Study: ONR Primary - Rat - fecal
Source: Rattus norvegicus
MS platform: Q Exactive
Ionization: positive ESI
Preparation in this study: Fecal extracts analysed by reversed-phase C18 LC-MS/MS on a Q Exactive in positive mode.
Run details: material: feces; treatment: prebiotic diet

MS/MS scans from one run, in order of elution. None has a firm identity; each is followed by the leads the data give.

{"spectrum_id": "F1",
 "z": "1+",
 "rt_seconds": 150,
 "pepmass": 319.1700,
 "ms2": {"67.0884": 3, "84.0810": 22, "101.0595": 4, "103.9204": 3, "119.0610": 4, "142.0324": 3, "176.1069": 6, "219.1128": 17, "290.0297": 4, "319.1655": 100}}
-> By mass alone: 119.0610 C7H7N2+, 84.0810 C5H10N+. Possible markers: 84.0810 (lysine or pipecolate immonium).

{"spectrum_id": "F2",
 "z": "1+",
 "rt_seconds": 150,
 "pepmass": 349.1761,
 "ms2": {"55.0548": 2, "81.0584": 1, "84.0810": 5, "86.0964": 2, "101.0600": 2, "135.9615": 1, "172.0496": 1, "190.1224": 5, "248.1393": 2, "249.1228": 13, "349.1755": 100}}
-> By mass alone: 101.0600 C5H9O2+, 86.0964 C5H12N+, 84.0810 C5H10N+, 55.0548 C4H7+. Possible markers: 84.0810 (lysine or pipecolate immonium).

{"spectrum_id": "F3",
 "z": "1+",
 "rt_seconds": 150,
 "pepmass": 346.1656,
 "ms2": {"70.0655": [4, "C4H8N+"], "83.0495": [3, "C5H7O+"], "84.0810": [19, "C5H10N+"], "86.0114": 3, "86.0967": [6, "C5H12N+"], "87.0930": 3, "101.0600": [13, "C5H9O2+"], "116.0710": [4, "C5H10NO2+"], "121.0652": [8, "C8H9O+"], "138.0913": [13, "C8H12NO+"], "139.0755": [5, "C8H11O2+"], "156.1024": [36, "C8H14NO2+"], "187.1443": 18, "208.0991": 3, "228.1032": [4, "C14H14NO2+"], "246.1130": [4, "C14H16NO3+"], "250.0699": 4, "346.1672": [100, "C19H24NO5+ precursor"]}}
-> Tentative composition C19H24NO5+. This scan alone may not settle the call. Confidence 0.73.

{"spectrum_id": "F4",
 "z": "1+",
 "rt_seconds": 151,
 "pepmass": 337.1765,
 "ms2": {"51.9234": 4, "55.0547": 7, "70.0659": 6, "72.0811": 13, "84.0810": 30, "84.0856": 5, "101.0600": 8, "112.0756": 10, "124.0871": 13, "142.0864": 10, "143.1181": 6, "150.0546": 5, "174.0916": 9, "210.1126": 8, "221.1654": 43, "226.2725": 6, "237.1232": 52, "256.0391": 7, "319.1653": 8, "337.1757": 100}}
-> Formula candidates: C17H25N2O5+ (80% of fragment height). The first would be C17H24N2O5 as [M+H]+. If C17H25N2O5+: fragment formulas: 319.1653 C17H23N2O4+, 237.1232 C12H17N2O3+, 221.1654 C13H21N2O+, 210.1126 C11H16NO3+, 174.0916 C11H12NO+, 150.0546 C8H8NO2+, 143.1181 C7H15N2O+, 142.0864 C7H12NO2+, 112.0756 C6H10NO+, 101.0600 C5H9O2+, 84.0810 C5H10N+, 72.0811 C4H10N+, 70.0659 C4H8N+, 55.0547 C4H7+.

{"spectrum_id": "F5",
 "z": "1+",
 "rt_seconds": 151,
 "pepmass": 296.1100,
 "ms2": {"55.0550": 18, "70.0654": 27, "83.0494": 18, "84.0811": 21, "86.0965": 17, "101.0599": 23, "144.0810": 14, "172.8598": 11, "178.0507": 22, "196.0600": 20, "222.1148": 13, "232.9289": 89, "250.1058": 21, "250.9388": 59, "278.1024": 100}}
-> Precursor loses CH2O2 to 250.1058. By mass alone: 144.0810 C10H10N+, 101.0599 C5H9O2+, 86.0965 C5H12N+, 84.0811 C5H10N+, 83.0494 C5H7O+, 70.0654 C4H8N+, 55.0550 C4H7+. Possible markers: 86.0965 (leucine or isoleucine immonium), 84.0811 (lysine or pipecolate immonium), 70.0654 (proline immonium).

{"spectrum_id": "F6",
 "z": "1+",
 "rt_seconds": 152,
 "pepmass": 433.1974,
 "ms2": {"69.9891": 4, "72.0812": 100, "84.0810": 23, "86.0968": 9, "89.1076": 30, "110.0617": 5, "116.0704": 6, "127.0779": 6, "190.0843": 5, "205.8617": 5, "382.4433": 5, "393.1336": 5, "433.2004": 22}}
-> By mass alone: 116.0704 C5H10NO2+, 89.1076 C4H13N2+, 86.0968 C5H12N+, 84.0810 C5H10N+, 72.0812 C4H10N+. Possible markers: 84.0810 (lysine or pipecolate immonium). Formula candidates: C22H29N2O7+ (64% of fragment height).

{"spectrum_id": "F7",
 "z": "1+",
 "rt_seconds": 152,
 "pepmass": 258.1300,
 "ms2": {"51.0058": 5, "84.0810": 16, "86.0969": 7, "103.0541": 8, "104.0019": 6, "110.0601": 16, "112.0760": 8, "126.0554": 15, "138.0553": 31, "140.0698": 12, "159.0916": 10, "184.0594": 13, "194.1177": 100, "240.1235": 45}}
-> Tentative composition C16H18NO2+. The selected precursor is its M+2 isotope peak.

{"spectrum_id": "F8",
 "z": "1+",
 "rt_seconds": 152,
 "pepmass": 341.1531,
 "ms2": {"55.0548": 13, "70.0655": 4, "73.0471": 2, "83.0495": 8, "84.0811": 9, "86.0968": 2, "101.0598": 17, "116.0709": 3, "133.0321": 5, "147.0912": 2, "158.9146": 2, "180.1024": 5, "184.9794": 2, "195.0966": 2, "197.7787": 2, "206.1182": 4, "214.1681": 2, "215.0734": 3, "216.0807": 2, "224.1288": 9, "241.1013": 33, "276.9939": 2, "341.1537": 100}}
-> By mass alone: 147.0912 C9H11N2+, 116.0709 C5H10NO2+, 101.0598 C5H9O2+, 86.0968 C5H12N+, 84.0811 C5H10N+, 83.0495 C5H7O+, 70.0655 C4H8N+, 55.0548 C4H7+. Possible markers: 84.0811 (lysine or pipecolate immonium). Formula candidates: C16H25N2O4S+ (81% of fragment height).

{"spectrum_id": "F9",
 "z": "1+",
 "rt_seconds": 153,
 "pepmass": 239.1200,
 "ms2": {"144.0810": [100, "C10H10N+ (C5H5NO lost)"], "145.0845": 6, "220.1346": 7, "239.1179": [12, "C15H15N2O+ precursor"]}}
-> Ion C15H15N2O+, likely [M+H]+ of C15H14N2O; structure open. Confidence 0.83.

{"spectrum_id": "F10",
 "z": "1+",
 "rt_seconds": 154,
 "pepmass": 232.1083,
 "ms2": {"84.0809": [4, "C5H10N+"], "84.9597": 4, "87.9280": 2, "88.0759": [3, "C4H10NO+"], "107.0489": [3, "C7H7O+"], "112.0759": [2, "C6H10NO+"], "113.0711": [9, "C5H9N2O+"], "120.0444": [42, "C7H6NO+"], "137.0463": 3, "167.8904": 2, "176.9390": 5, "214.1792": 3, "232.1088": [100, "C12H14N3O2+ precursor"]}}
-> Tentative composition C12H14N3O2+. This scan alone may not settle the call. Confidence 0.69.
Ranked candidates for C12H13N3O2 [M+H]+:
Farampator, O=C(c1ccc2nonc2c1)N1CCCCC1 (0.14)
other (0.86)

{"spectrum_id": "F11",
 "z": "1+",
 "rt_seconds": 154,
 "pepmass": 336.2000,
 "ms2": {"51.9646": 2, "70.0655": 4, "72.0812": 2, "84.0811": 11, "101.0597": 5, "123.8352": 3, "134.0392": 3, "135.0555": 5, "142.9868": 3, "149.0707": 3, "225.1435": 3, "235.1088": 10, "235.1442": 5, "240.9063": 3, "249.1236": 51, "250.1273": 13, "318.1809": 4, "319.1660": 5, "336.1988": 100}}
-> By mass alone: 101.0597 C5H9O2+, 84.0811 C5H10N+, 70.0655 C4H8N+. Possible markers: 84.0811 (lysine or pipecolate immonium).

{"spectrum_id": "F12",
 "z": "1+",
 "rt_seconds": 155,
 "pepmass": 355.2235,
 "ms2": {"55.9648": 5, "70.0656": [6, "C4H8N+"], "82.0653": [69, "C5H8N+"], "84.0810": [100, "C5H10N+"], "98.0601": [5, "C5H8NO+"], "130.0866": [19, "C6H12NO2+"], "170.9332": 5, "291.2069": [21, "C17H27N2O2+ (CH2O2 + H2O lost)"], "309.2177": [19, "C17H29N2O3+ (CH2O2 lost)"], "355.2245": [57, "C18H31N2O5+ precursor"]}}
-> Ion C18H31N2O5+, likely [M+H]+ of C18H30N2O5; structure open. This scan alone may not settle the call. Confidence 0.70.

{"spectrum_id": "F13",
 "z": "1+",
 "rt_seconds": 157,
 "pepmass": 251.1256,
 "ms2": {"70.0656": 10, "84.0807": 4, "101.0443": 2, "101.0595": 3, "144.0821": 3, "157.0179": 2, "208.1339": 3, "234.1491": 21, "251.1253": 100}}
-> By mass alone: 84.0807 C5H10N+, 70.0656 C4H8N+. Possible markers: 84.0807 (lysine or pipecolate immonium), 70.0656 (proline immonium).

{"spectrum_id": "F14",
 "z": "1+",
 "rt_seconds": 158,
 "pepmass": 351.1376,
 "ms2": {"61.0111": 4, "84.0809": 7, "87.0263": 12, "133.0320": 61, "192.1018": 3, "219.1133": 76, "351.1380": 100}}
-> Formula candidates: C17H23N2O4S+ (90% of fragment height). The first would be C17H22N2O4S as [M+H]+. If C17H23N2O4S+: fragments: 219.1133 C12H15N2O2+, 192.1018 C11H14NO2+, 133.0320 C5H9O2S+, 87.0263 C4H7S+, 84.0809 C5H10N+, 61.0111 C2H5S+.

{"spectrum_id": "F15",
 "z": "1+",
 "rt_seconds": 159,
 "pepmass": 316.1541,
 "ms2": {"55.0548": [6, "C4H7+"], "68.0730": 3, "70.0654": [3, "C4H8N+"], "82.0653": [3, "C5H8N+"], "83.0495": [4, "C5H7O+"], "84.0812": [5, "C5H10N+"], "86.0967": [18, "C5H12N+"], "101.0600": [24, "C5H9O2+"], "123.0440": [20, "C7H7O2+"], "125.0598": [5, "C7H9O2+"], "137.0587": 3, "149.0605": [4, "C9H9O2+"], "157.1338": 13, "158.1183": [4, "C8H16NO2+"], "163.0758": [5, "C10H11O2+"], "175.0756": [18, "C11H11O2+"], "215.1188": 5, "216.1026": [42, "C13H14NO2+"], "271.1079": 39, "299.1306": 6, "316.1533": [100, "C18H22NO4+ precursor"]}}
-> Tentative composition C18H22NO4+. Confidence 0.59.
